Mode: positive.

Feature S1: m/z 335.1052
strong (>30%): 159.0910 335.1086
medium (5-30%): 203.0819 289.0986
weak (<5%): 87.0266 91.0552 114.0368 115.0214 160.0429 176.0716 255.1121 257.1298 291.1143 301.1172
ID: Ion formula C16H19N2O4S+; adduct and structure open. Retention time: 362 s. CE 30.

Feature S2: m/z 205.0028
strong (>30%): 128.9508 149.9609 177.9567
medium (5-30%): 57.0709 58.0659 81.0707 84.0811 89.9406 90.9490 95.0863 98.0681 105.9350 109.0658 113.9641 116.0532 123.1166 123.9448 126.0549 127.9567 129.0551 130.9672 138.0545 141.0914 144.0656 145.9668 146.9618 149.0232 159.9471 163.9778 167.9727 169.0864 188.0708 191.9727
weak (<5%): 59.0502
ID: Likely inorganic or metal-containing ion. (p = 0.80). Retention time: 366 s. CE 30.

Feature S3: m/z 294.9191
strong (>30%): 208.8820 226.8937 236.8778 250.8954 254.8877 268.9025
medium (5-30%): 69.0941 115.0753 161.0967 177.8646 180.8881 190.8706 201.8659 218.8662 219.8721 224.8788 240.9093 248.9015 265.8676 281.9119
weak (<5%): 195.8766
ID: Likely inorganic or metal-containing ion. (p = 0.80). Retention time: 365 s. CE 30.

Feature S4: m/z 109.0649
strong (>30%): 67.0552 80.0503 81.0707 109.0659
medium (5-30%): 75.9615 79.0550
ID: Likely formula C7H8O ([M+H]+, ion C7H9O+). (p = 0.74). Retention time: 362 s. CE 30.
Structure candidates for C7H8O [M+H]+, most likely first: Benzyl alcohol, OCc1ccccc1, p=0.30 | hepta-1,4-dien-6-yn-1-ol, C#CC=CCC=CO, p=0.04 | 3,6a-dihydro-1H-cyclopenta[c]furan, C1=CC2COCC2=C1, p=0.03 | other, p=0.63
Peak assignments: 109.0659 C7H9O+ precursor | 81.0707 C6H9+ (loss of CO) | 79.0550 C6H7+ (loss of CH2O) | 67.0552 C5H7+ (loss of C2H2O)

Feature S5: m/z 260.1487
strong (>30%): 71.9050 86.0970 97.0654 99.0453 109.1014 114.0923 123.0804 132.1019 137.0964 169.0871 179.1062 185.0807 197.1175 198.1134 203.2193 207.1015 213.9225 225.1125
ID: Ion formula probably C12H22NO5+. (p = 0.86). Retention time: 362 s. CE 30.
Peak assignments: 225.1125 C12H17O4+ (loss of H2O + NH3) | 207.1015 C12H15O3+ (loss of 2 H2O + NH3) | 198.1134 C10H16NO3+ (loss of C2H6O2) | 197.1175 C11H17O3+ (loss of CH5NO2) | 185.0807 C9H13O4+ (loss of C3H9NO) | 169.0871 C9H13O3+ (loss of C3H9NO2) | 137.0964 C9H13O+ (loss of C3H9NO4) | 132.1019 C6H14NO2+ (loss of C6H8O3) | 123.0804 C8H11O+ (loss of C4H11NO4) | 114.0923 C6H12NO+ (loss of C6H10O4) | 109.1014 C8H13+ (loss of C4H9NO5) | 99.0453 C5H7O2+ (loss of C7H15NO3) | 97.0654 C6H9O+ (loss of C6H13NO4) | 86.0970 C5H12N+ (loss of C7H10O5)

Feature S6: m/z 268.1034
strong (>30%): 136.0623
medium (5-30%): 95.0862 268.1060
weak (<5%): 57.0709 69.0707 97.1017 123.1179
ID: Likely Adenosine, Nc1ncnc2c1ncn2C1OC(CO)C(O)C1O or a close isomer (C10H13N5O4, [M+H]+). Class: Purine nucleosides. (p = 0.79). Retention time: 364 s. CE 30.
Structure candidates for C10H13N5O4 [M+H]+, most likely first: Adenosine, Nc1ncnc2c1ncn2C1OC(CO)C(O)C1O, p=0.39 | other, p=0.61
Peak assignments: 268.1060 C10H14N5O4+ precursor | 136.0623 C5H6N5+ (loss of C5H8O4) | 95.0862 C7H11+ (loss of C3H3N5O4) | 57.0709 C4H9+

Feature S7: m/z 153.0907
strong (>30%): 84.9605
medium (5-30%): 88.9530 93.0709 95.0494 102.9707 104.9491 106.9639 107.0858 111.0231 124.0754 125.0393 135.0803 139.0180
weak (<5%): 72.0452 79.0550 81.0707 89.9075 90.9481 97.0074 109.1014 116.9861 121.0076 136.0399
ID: Likely formula C9H12O2 ([M+H]+, ion C9H13O2+). Some main peaks are unassigned, so the spectrum may be mixed. Retention time: 366 s. CE 30.

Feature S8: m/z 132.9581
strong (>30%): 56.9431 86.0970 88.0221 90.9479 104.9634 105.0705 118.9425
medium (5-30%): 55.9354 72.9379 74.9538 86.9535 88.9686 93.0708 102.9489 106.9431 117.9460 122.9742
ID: Likely inorganic or metal-containing ion. (p = 0.80) The spectrum may be mixed. Retention time: 365 s. CE 30.

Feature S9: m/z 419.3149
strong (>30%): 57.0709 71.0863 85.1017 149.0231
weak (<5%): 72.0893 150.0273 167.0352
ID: Low-mass fragments fit 85.1017 C6H13+, 71.0863 C5H11+. Formula: undetermined. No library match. Retention time: 362 s. CE 30.

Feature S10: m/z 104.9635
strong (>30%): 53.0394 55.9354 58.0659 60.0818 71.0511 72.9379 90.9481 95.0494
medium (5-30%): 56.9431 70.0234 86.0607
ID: Likely iron adduct ion: FeCH5O2+. (p = 0.97). Retention time: 366 s. CE 30.

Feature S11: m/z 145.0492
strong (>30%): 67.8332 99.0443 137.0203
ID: Ion formula C6H9O4+; adduct and structure open. A better scan would help confirm this. Retention time: 364 s. CE 30.

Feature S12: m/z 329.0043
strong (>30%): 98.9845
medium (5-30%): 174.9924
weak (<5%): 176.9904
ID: Formula candidates: C6H11N4O8P2+ (score 0.19, explains 72%). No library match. Retention time: 363 s. CE 30.

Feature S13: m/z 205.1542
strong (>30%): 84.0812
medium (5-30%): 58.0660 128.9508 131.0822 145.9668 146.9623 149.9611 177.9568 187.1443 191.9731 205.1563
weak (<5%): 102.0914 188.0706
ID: Likely formula C9H20N2O3 ([M+H]+, ion C9H21N2O3+). (p = 0.85). Retention time: 361 s. CE 30.
Peak assignments: 205.1563 C9H21N2O3+ precursor | 187.1443 C9H19N2O2+ (loss of H2O) | 131.0822 C5H11N2O2+ (loss of C4H10O) | 84.0812 C5H10N+ (loss of C4H11NO3) | 58.0660 C3H8N+ (loss of C6H13NO3)

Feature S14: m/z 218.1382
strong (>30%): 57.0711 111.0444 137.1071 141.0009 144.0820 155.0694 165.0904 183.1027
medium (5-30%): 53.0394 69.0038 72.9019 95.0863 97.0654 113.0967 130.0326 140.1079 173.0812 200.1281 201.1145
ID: Ion formula C10H20NO4+; adduct and structure open. (p = 0.97). Retention time: 366 s. CE 30.
Peak assignments: 200.1281 C10H18NO3+ (loss of H2O) | 183.1027 C10H15O3+ (loss of H2O + NH3) | 173.0812 C8H13O4+ (loss of C2H7N) | 140.1079 C8H14NO+ (loss of C2H6O3) | 113.0967 C7H13O+ (loss of C3H7NO3) | 111.0444 C6H7O2+ (loss of C4H13NO2) | 97.0654 C6H9O+ (loss of C4H11NO3) | 95.0863 C7H11+ (loss of C3H9NO4) | 57.0711 C4H9+ (loss of C6H11NO4) | 53.0394 C4H5+ (loss of C6H15NO4)

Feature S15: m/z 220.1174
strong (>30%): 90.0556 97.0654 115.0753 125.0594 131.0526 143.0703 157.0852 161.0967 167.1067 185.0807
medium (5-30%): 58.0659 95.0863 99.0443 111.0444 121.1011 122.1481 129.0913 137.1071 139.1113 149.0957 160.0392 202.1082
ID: Ion formula C9H18NO5+; adduct and structure open. (p = 0.99). Retention time: 364 s. CE 30.
Peak assignments: 202.1082 C9H16NO4+ (loss of H2O) | 185.0807 C9H13O4+ (loss of H2O + NH3) | 143.0703 C7H11O3+ (loss of C2H7NO2) | 129.0913 C7H13O2+ (loss of C2H5NO3) | 125.0594 C7H9O2+ (loss of C2H9NO3) | 115.0753 C6H11O2+ (loss of C3H7NO3) | 111.0444 C6H7O2+ (loss of C3H11NO3) | 99.0443 C5H7O2+ (loss of C4H11NO3) | 97.0654 C6H9O+ (loss of C3H9NO4) | 95.0863 C7H11+ (loss of C2H7NO5)

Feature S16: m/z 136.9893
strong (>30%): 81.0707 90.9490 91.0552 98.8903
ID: Likely iron adduct ion: FeC2H9O3+. A better scan would help confirm this. (p = 0.95). Retention time: 358 s. CE 30.

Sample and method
Source: Homo sapiens
Mass spectrometer: Agilent 6545 QTOF
Preparation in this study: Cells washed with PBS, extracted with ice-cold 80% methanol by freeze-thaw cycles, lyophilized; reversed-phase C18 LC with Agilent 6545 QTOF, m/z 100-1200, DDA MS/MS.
Material: breast cancer cells
Genotype: KDM2B knockdown (shKDM2B)
Strain: MDA-MB-231
Extract: 80% methanol
Sample: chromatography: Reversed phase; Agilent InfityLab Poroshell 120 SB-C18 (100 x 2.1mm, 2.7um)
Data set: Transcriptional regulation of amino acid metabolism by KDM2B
